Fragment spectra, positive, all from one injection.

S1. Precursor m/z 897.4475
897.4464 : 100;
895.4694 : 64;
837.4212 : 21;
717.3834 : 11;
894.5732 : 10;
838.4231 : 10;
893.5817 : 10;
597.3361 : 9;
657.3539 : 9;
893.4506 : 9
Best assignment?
Tentative composition C43H70NaO18+. A better scan would help confirm this. Retention 6.5 min.

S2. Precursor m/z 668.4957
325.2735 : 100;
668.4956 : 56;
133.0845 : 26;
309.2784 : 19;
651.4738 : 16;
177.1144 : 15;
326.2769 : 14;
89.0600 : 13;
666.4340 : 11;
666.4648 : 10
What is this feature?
Fragments with one fitting formula: 89.0600 C4H9O2+. Retention 6.5 min.

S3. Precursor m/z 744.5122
171.1378 : 100 "C10H19O2+";
143.1066 : 71 "C8H15O2+";
744.5093 : 69 "C36H74NO14+ precursor";
89.0591 : 37 "C4H9O2+";
742.4694 : 36;
741.4358 : 31;
227.2026 : 29;
133.0850 : 26;
241.2153 : 23 "C15H29O2+";
741.3934 : 15
Best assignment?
Tentative composition C36H74NO14+. Retention 6.5 min.
Structure candidates for C36H70O14 [M+NH4]+, most likely first: CCCCCCCC(=O)OCCOCCOCCOCCOCCOCCOCCOCCOCCOCCOCCOC(=O)CCCCC: 0.45 | other: 0.55

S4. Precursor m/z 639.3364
639.3367 : 100 "C31H52NaO12+ precursor";
579.3141 : 29;
637.3569 : 26;
519.2944 : 13;
459.2740 : 13;
580.3177 : 9;
257.2269 : 9 "C19H29+";
577.3447 : 6;
133.0861 : 5;
227.1981 : 5
What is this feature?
Tentative composition C31H52NaO12+. A better scan would help confirm this. Retention 6.5 min.

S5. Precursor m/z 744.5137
171.1379 : 100 "C10H19O2+";
744.5103 : 78 "C36H74NO14+ precursor";
143.1062 : 41 "C8H15O2+";
741.4688 : 39;
227.1996 : 26 "C14H27O2+";
89.0587 : 24 "C4H9O2+";
742.4977 : 21;
742.4465 : 19;
133.0862 : 18;
241.2186 : 15
What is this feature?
[M+NH4]+ of C36H70O14; a weak lead is CCCCCCCCCCCC(=O)OCCOCCOCCOCCOCCOCCOCCOCCOCCOCCOCCOC(C)=O or something close to it. A better scan would help confirm this. Retention 6.5 min.
Structure candidates for C36H70O14 [M+NH4]+, most likely first: CCCCCCCCCCCC(=O)OCCOCCOCCOCCOCCOCCOCCOCCOCCOCCOCCOC(C)=O: 0.55 | other: 0.45

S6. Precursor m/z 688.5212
688.5224 : 100 "C34H74NO12+ precursor";
89.0598 : 62 "C4H9O2+";
133.0857 : 43;
671.4925 : 24 "C34H71O12+";
227.2009 : 22 "C14H27O2+";
155.0972 : 19;
177.1122 : 17;
303.2298 : 16 "C20H31O2+";
131.0706 : 16 "C6H11O3+";
85.0999 : 15
Identity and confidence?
C34H74NO12+; most likely C34H70O12 as [M+NH4]+. No structure assigned. Class: Organooxygen compounds. Retention 6.5 min.
Structure candidates for C34H70O12 [M+NH4]+, most likely first: CCCCCCCCCCCCOCCOCCOCCOCCOCCOCCOCCOCCOCCOCCOCCO: 0.15 | other: 0.85

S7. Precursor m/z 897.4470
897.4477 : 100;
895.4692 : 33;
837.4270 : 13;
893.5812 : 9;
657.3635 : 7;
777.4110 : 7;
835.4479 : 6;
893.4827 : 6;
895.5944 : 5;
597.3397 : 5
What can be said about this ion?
Tentative composition C43H70NaO18+. A better scan would help confirm this. Retention 6.6 min.

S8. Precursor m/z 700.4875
700.4866 : 100 "C34H70NO13+ precursor";
171.1370 : 84 "C10H19O2+";
143.1069 : 62 "C8H15O2+";
697.3749 : 53;
227.1992 : 32 "C14H27O2+";
241.2158 : 26 "C15H29O2+";
697.4457 : 25;
698.4482 : 25;
698.3815 : 24;
177.1119 : 20
What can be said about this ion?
Tentative composition C34H70NO13+. Retention 6.6 min.
Structure candidates for C34H66O13 [M+NH4]+, most likely first: CCCCCCCC(=O)OCCOCCOCCOCCOCCOCCOCCOCCOCCOCCOC(=O)CCCCC: 0.19 | CCCCCC(=O)OCCOCCOCCOCCOCCOCCOCCOCCOCCOCCOC(=O)C(CC)CCCC: 0.13 | other: 0.68

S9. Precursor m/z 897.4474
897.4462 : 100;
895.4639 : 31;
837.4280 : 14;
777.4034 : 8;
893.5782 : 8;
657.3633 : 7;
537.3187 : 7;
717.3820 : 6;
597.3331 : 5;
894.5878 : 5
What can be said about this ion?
Tentative composition C43H70NaO18+. A better scan would help confirm this. Retention 6.6 min.

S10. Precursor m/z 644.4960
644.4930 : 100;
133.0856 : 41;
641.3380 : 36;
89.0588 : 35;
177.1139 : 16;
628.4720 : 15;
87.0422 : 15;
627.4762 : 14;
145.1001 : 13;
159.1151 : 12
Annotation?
Tentative composition C32H70NO11+. Retention 6.6 min.

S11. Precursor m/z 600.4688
600.4711 : 100 "C30H66NO10+ precursor";
133.0861 : 47;
89.0595 : 44 "C4H9O2+";
583.4437 : 32 "C30H63O10+";
177.1111 : 13;
85.0996 : 13;
227.2015 : 13 "C14H27O2+";
584.4454 : 10;
303.2314 : 9 "C20H31O2+";
165.0907 : 9 "C10H13O2+"
Annotation?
[M+NH4]+ of C30H62O10; a weak lead is Polidocanol, CCCCCCCCCCCCOCCOCCOCCOCCOCCOCCOCCOCCOCCO or something close to it. Class: Organooxygen compounds. Retention 6.6 min.
Structure candidates for C30H62O10 [M+NH4]+, most likely first: Polidocanol, CCCCCCCCCCCCOCCOCCOCCOCCOCCOCCOCCOCCOCCO: 0.62 | other: 0.38

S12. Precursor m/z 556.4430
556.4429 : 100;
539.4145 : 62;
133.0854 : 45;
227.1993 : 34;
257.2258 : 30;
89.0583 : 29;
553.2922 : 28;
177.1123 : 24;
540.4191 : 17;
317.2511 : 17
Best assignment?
C28H62NO9+; most likely C28H58O9 as [M+NH4]+. No structure assigned. Retention 6.6 min.

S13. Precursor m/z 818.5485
227.2006 : 100 "C14H27O2+";
818.5475 : 47 "C39H80NO16+ precursor";
228.2048 : 11;
89.0590 : 8 "C4H9O2+";
721.5156 : 5;
815.5055 : 4;
816.5764 : 4;
381.2832 : 4 "C19H41O7+";
171.1176 : 4;
763.3828 : 4
What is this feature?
C39H80NO16+; most likely C39H76O16 as [M+NH4]+. No structure assigned. A better scan would help confirm this. Retention 6.6 min.
Structure candidates for C39H76O16 [M+NH4]+, most likely first: CCCCCCCCCCCC(=O)OCCOCCOCCOCCOCCOCCOCCOCCOCCOCCOCCOCCOCC(=O)OC: 0.30 | CCCCCCCCCCCC(=O)OCCOCCOCCOCCOCCOCCOCCOCCOCCOCCOCCOCCOCCC(=O)O: 0.18 | other: 0.52

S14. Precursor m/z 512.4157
512.4147 : 100 "C26H58NO8+ precursor";
495.3903 : 81 "C26H55O8+";
89.0593 : 73 "C4H9O2+";
496.3895 : 45;
133.0838 : 31;
241.2185 : 27;
227.1993 : 23 "C14H27O2+";
257.2474 : 18 "C16H33O2+";
177.1123 : 17;
497.3910 : 12
What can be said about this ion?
C26H58NO8+; most likely C26H54O8 as [M+NH4]+. No structure assigned. Retention 6.6 min.
Structure candidates for C26H54O8 [M+NH4]+, most likely first: Dodecylheptaglycol, CCCCCCCCCCCCOCCOCCOCCOCCOCCOCCOCCO: 0.29 | other: 0.71

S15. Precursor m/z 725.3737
725.3746 : 100 "C35H58NaO14+ precursor";
723.3945 : 39;
665.3511 : 22;
605.3331 : 18 "C33H49O10+";
666.3583 : 14;
425.2677 : 11 "C25H38NaO4+";
485.2924 : 11 "C22H45O11+";
545.3102 : 11 "C29H46NaO8+";
663.3724 : 9 "C34H56NaO11+";
283.2447 : 7
What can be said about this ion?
Tentative composition C35H58NaO14+. A better scan would help confirm this. Retention 6.6 min.

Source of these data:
Organism: Homo sapiens
Mass spectrometer: maXis impact HD
Preparation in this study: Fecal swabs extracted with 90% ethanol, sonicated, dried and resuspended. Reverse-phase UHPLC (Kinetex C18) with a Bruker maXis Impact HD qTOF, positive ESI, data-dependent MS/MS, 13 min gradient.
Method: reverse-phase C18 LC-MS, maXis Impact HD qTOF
Extract: 90% ethanol-water
Material: stool (fecal swab)
Study: American Gut Phase 1 - Metabolomics
Keywords: human, stool, fecal, metabolome
